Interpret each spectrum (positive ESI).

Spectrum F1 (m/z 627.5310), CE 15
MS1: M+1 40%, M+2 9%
627.5311 [100.0] C41H71O4+ precursor | 341.3037 [45.3] C21H41O3+ | 342.3066 [9.8] | 91.0541 [3.8] C7H7+ | 105.0695 [3.1] C8H9+ |
119.0853 [3.1] C9H11+ | 269.2244 [2.8] C20H29+ | 343.3081 [2.8] | 133.1006 [2.1] C10H13+ | 93.0689 [1.9] C7H9+ |
203.1769 [1.9] C15H23+ | 81.0686 [1.9] C6H9+ | 147.1168 [1.9] C11H15+ | 131.0853 [1.8] C10H11+
Annotation: Best ion formula, uncertain: C41H71O4+. Retention 706 s.

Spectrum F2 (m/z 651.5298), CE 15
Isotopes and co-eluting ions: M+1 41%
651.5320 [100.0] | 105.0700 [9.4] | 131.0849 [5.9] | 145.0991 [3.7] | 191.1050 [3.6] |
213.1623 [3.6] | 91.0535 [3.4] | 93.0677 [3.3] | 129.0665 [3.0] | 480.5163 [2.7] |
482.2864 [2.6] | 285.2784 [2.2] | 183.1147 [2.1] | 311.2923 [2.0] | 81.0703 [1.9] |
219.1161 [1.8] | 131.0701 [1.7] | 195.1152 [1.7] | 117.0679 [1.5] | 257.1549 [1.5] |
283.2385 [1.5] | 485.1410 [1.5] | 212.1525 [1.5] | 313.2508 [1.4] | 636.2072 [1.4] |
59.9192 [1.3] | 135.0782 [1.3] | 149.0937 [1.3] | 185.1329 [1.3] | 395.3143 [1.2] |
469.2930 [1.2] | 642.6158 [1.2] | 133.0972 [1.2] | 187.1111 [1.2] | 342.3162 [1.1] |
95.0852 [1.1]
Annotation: Candidate ion formulas, none certain: C38H71N2O6+ (91% of fragment height). Retention 706 s.

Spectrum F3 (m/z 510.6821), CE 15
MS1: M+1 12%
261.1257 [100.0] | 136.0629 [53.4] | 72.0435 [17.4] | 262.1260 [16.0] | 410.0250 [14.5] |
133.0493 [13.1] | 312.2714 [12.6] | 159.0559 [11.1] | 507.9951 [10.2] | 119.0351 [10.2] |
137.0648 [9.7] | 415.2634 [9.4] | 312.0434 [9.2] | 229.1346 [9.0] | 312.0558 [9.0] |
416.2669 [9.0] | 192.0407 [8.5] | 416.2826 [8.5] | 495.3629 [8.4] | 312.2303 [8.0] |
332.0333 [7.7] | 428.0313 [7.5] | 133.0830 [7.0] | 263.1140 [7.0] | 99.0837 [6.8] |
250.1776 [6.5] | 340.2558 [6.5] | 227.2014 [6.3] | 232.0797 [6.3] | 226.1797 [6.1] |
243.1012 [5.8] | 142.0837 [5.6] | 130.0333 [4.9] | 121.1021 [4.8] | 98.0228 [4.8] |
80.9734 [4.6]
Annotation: Likely multiply charged ion. This ion alone may not settle the call. Retention 707 s.

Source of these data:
MS platform: Waters SYNAPT G2-S
